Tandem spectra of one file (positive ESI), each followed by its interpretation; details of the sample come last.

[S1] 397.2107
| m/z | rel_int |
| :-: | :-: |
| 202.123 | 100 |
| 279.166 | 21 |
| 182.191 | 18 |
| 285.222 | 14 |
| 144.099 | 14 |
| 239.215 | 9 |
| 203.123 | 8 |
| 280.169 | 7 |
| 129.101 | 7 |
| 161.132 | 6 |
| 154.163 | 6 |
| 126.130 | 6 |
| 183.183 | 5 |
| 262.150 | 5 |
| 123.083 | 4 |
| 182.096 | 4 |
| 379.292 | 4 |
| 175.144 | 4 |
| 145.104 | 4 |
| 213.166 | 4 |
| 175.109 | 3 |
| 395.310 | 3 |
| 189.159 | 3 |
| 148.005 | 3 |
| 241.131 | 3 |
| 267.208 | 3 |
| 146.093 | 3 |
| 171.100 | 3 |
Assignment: Fragment formulas: 285.222 C20H29O+, 202.123 C13H16NO+, 161.132 C12H17+. Best ion formula, uncertain: C23H29N2O4+. (p = 0.60). Retention time: 4.6 min.

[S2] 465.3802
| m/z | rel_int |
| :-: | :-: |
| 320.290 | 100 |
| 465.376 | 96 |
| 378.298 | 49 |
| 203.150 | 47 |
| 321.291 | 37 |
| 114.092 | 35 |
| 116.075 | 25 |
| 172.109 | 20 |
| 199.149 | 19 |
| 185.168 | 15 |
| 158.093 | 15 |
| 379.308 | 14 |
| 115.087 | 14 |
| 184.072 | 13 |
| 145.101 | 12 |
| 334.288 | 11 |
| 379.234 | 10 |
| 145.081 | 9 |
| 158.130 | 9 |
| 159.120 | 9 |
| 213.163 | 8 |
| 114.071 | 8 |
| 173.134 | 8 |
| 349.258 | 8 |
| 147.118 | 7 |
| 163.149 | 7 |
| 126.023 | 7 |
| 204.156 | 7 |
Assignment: Small ions: 163.149 C12H19+, 115.087 C5H11N2O+. Tentative formulas, best first: C26H49N4O3+, score 0.10. Retention time: 5.5 min.

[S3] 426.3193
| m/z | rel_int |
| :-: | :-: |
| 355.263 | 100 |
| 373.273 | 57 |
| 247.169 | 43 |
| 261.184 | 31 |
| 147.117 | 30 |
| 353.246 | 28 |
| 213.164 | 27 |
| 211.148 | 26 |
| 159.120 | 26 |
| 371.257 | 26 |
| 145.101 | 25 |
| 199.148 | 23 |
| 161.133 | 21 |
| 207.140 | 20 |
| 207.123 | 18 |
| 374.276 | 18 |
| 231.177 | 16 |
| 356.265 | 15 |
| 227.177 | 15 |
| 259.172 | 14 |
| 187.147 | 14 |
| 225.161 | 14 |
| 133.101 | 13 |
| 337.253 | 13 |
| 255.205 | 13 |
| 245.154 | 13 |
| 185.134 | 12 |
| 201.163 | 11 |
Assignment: [M+NH4]+ of C24H40O5; probably cholic acid, CC(CCC(=O)O)C1CCC2C3C(O)CC4CC(O)CCC4(C)C3CC(O)C12C or a near isomer. Likely class: Steroids and steroid derivatives. (p = 0.85). Retention time: 4.5 min.
Candidates for C24H40O5 [M+NH4]+, with the chance of each: CC(CCC(=O)O)C1C(O)CC2C3C(O)CC4CCCCC4(C)C3CC(O)C21C (0.04); cholic acid, CC(CCC(=O)O)C1CCC2C3C(O)CC4CC(O)CCC4(C)C3CC(O)C12C (0.04); CC(CCC(=O)O)C1CC(O)C2C3CCC4CC(O)CCC4(C)C3C(O)CC12C (0.04); not listed (0.88)

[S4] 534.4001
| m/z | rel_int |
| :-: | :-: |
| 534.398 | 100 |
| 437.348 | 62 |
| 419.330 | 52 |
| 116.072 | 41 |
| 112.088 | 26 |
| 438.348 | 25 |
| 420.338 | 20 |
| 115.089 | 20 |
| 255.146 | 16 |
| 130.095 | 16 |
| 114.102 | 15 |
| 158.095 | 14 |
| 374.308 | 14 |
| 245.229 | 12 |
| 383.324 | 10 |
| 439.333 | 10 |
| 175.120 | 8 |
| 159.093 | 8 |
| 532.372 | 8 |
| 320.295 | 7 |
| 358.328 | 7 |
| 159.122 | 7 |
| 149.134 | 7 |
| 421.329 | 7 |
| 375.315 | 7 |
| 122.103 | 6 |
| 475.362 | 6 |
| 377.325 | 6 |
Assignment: Small ions: 116.072 C5H10NO2+, 114.102 C5H12N3+. Retention time: 5.5 min.

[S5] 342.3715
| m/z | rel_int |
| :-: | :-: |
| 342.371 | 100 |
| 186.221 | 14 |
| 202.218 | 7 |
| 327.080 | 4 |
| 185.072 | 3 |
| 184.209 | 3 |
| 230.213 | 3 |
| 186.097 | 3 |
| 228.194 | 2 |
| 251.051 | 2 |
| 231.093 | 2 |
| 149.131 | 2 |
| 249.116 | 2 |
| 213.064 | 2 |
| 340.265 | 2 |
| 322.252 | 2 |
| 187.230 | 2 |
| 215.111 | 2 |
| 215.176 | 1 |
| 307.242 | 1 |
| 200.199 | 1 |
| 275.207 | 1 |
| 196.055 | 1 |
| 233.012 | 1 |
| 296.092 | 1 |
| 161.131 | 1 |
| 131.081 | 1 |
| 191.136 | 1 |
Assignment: Small ions: 131.081 C5H11N2O2+. Retention time: 5.3 min.

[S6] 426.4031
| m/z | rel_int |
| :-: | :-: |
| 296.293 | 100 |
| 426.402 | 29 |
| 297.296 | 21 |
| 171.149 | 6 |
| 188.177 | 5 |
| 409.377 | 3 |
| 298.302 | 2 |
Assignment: Tentative formulas, best first: C25H52N3O2+, score 0.75. Top candidate: [M+H]+ of C25H51N3O2. Retention time: 5.5 min.

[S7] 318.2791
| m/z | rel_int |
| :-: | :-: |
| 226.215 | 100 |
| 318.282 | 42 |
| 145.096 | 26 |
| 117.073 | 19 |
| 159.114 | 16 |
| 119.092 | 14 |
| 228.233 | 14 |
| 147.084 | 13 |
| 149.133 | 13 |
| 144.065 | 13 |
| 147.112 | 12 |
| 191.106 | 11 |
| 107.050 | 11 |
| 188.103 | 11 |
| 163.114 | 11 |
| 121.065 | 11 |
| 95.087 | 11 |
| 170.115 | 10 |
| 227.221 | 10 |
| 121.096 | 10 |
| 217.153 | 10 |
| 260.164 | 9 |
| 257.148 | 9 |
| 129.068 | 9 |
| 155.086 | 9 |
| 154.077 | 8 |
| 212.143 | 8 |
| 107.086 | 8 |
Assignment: Main product ions: 228.233 C14H30NO+, 226.215 C14H28NO+. Best ion formula, uncertain: C21H36NO+. Retention time: 4.6 min.

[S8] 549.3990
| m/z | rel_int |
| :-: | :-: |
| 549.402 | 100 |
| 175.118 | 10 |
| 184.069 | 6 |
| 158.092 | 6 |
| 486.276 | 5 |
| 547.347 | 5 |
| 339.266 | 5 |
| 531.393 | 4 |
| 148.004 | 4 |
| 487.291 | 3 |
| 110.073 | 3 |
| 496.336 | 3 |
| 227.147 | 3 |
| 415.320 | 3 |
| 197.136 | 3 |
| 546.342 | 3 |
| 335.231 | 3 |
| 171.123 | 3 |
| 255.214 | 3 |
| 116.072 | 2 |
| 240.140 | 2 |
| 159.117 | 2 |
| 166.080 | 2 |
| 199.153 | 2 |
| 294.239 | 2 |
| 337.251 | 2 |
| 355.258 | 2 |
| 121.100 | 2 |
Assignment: Mass differences fit H2O to 531.393. Small ions: 159.117 C12H15+, 116.072 C5H10NO2+. Retention time: 4.5 min.

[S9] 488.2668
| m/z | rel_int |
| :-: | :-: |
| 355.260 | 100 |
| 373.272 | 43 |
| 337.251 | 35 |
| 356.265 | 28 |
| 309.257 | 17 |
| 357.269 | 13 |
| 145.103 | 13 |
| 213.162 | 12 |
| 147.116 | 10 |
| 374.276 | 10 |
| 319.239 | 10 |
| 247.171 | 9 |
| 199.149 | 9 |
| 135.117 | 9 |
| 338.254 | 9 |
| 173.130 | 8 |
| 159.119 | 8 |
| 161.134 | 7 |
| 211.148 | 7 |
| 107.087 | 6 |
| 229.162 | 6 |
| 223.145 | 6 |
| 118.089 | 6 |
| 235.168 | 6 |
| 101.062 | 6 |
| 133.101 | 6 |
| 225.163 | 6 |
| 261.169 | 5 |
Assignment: Likely formula C24H38O7S ([M+NH4]+, ion C24H42NO7S+). Much of the strong signal is not assigned to this ion. Retention time: 5.0 min.

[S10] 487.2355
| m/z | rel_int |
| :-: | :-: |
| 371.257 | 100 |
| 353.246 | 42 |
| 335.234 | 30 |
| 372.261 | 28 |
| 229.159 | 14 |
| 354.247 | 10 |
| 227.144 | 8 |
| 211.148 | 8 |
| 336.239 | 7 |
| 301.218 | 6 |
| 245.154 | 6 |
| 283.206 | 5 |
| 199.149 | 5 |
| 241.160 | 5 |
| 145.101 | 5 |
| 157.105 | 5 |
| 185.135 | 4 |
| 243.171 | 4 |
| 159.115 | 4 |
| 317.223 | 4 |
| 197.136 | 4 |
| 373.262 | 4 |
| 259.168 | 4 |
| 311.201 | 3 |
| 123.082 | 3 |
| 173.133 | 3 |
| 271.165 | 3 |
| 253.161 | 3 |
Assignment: Main product ions: 229.159 C16H21O+, 227.144 C16H19O+, 211.148 C16H19+. Likely formula C24H38O8S ([M+H]+, ion C24H39O8S+). Much of the strong signal is not assigned to this ion. Retention time: 4.4 min.

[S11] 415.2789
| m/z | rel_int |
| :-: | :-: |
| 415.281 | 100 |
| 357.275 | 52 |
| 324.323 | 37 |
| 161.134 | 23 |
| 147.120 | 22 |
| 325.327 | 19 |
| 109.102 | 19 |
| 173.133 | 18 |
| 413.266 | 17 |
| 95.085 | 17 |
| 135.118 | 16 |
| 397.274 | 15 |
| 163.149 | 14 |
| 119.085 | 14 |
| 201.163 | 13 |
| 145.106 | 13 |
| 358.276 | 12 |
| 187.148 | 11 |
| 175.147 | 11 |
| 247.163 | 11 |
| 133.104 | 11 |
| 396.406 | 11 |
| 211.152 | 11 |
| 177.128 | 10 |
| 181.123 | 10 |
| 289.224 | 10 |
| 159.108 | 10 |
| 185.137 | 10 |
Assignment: Tentatively ChenoDeoxyCholic acid, CC(CCC(=O)O)C1CCC2C3C(O)CC4CC(O)CCC4(C)C3CCC12C or a related isomer (C24H40O4, [M+Na]+). (p = 0.70). Retention time: 5.2 min.
Candidates for C24H40O4 [M+Na]+, with the chance of each: Deoxycholic acid, CC(CCC(=O)O)C1CCC2C3CCC4CC(O)CCC4(C)C3CC(O)C12C (0.07); ChenoDeoxyCholic acid, CC(CCC(=O)O)C1CCC2C3C(O)CC4CC(O)CCC4(C)C3CCC12C (0.03); not listed (0.90)

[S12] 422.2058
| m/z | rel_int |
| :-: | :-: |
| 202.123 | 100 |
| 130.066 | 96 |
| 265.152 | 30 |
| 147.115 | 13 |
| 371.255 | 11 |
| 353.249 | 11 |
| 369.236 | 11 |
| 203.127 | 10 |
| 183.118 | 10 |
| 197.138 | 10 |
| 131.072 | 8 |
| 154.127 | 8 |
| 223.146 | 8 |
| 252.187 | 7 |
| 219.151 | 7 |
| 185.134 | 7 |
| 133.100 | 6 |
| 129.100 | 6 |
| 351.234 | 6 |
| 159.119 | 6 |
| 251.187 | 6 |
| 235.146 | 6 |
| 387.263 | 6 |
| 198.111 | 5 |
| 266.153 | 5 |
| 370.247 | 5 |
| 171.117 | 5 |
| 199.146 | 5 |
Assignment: Fragment formulas: 202.123 C13H16NO+, 130.066 C9H8N+. Likely formula C24H27N3O4 ([M+H]+, ion C24H28N3O4+). (p = 0.81). Retention time: 4.2 min.

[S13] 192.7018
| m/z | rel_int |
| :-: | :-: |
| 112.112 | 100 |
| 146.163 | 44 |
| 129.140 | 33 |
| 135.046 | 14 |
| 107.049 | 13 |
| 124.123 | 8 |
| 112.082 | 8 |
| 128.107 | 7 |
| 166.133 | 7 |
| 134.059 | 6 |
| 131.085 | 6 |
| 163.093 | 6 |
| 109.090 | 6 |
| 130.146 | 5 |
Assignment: Unassigned. Retention time: 4.9 min.

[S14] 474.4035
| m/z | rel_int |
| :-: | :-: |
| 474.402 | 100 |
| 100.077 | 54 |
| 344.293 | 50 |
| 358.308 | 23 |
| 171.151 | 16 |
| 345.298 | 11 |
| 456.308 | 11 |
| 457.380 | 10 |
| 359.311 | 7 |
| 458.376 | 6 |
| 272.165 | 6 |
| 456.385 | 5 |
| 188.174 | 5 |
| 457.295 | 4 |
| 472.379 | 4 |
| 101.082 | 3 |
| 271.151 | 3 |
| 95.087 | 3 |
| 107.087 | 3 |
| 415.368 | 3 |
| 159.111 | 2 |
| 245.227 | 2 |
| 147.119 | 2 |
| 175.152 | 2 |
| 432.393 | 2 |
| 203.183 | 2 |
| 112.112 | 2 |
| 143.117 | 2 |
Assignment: Mass differences fit NH3 to 457.380. Small ions: 171.151 C9H19N2O+, 107.087 C8H11+, 100.077 C5H10NO+, 95.087 C7H11+. Tentative formulas, best first: C29H52N3O2+, score 0.87. Retention time: 5.5 min.

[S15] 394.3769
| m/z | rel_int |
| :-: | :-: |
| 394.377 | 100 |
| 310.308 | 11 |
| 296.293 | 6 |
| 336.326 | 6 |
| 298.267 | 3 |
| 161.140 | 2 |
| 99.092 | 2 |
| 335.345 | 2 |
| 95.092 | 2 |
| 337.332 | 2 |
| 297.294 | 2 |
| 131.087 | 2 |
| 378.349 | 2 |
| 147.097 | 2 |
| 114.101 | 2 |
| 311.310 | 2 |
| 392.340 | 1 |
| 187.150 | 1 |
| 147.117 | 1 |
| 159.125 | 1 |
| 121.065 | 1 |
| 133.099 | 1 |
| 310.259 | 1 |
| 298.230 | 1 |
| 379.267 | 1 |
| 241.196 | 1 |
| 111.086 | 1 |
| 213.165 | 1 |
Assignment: Small ions: 161.140 C6H17N4O+, 114.101 C5H12N3+, 99.092 C5H11N2+. Tentative formulas, best first: C24H48N3O+, score 0.23. Retention time: 5.8 min.

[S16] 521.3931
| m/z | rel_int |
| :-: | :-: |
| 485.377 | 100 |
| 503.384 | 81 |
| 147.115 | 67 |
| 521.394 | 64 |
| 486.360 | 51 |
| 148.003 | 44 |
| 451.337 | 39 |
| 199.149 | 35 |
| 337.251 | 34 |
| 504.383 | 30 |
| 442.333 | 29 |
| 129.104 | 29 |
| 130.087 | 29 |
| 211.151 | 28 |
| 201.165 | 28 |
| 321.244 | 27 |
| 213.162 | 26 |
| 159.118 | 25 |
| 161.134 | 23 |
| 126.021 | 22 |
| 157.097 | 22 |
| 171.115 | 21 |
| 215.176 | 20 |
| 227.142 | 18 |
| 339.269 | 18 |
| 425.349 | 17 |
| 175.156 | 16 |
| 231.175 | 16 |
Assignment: Mass differences fit H2O to 503.384, H2O + NH3 to 486.360, 2 H2O to 485.377. Tentatively Lys-CDCA, CC(CCC(=O)NC(CCCCN)C(=O)O)C1CCC2C3C(O)CC4CC(O)CCC4(C)C3CCC12C or a related isomer (C30H52N2O5, [M+H]+). (p = 0.60). Retention time: 4.5 min.
Candidates for C30H52N2O5 [M+H]+, with the chance of each: Lys-CDCA, CC(CCC(=O)NC(CCCCN)C(=O)O)C1CCC2C3C(O)CC4CC(O)CCC4(C)C3CCC12C (0.14); CC(CCC(=O)NCCCCC(N)C(=O)O)C1CCC2C3C(O)CC4CC(O)CCC4(C)C3CCC12C (in silico) (0.07); Lys-DCA, CC(CCC(=O)NC(CCCCN)C(=O)O)C1CCC2C3CCC4CC(O)CCC4(C)C3CC(O)C12C (0.06); CC(CCC(=O)NCCCCC(N)C(=O)O)C1CCC2C3CC(O)C4CC(O)CCC4(C)C3CCC12C (in silico) (0.03); not listed (0.70)

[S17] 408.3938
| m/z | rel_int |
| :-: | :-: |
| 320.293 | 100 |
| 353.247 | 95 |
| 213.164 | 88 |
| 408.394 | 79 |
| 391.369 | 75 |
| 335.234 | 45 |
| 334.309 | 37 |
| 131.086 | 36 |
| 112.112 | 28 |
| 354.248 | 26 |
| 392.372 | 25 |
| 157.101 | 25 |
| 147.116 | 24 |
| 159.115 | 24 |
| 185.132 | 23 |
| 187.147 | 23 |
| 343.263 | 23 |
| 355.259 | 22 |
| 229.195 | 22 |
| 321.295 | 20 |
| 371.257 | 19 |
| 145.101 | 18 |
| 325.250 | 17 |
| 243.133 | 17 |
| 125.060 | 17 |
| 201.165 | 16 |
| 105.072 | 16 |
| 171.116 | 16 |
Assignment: Mass differences fit NH3 to 391.369. Small ions: 157.101 C12H13+, 145.101 C11H13+, 131.086 C10H11+, 112.112 C7H14N+. Retention time: 4.9 min.

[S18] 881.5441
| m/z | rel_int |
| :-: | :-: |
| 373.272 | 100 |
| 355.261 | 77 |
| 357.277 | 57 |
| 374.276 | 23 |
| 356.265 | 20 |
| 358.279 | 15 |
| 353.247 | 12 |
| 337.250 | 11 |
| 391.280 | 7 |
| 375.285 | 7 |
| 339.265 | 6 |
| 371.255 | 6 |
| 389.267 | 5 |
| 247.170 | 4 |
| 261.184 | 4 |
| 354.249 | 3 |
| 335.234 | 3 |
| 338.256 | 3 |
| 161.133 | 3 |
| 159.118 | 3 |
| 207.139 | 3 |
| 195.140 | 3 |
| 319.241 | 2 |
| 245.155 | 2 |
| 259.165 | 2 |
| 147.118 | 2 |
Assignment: Best ion formula, uncertain: C49H78NaO12+. This ion alone may not settle the call. (p = 0.71). Retention time: 4.7 min.

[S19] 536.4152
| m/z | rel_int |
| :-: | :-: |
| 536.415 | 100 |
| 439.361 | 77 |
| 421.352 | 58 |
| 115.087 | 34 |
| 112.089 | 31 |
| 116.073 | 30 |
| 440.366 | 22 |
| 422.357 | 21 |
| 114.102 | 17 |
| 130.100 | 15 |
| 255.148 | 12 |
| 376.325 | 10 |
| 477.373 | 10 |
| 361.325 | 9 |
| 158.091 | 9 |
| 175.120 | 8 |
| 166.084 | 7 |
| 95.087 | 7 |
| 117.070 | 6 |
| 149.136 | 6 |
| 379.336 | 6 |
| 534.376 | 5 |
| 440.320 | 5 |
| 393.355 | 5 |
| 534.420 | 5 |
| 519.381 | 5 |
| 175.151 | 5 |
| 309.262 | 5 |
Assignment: Small ions: 117.070 C9H9+, 115.087 C5H11N2O+. Retention time: 5.7 min.

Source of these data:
Source given for the study: animalia
MS platform: maXis
Preparation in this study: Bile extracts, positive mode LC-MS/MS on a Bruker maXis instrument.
Material: bile
Method: positive mode LC-MS/MS, maXis
Project: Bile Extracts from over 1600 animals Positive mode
Keywords: Bile Acids, Animals, Bile Salts
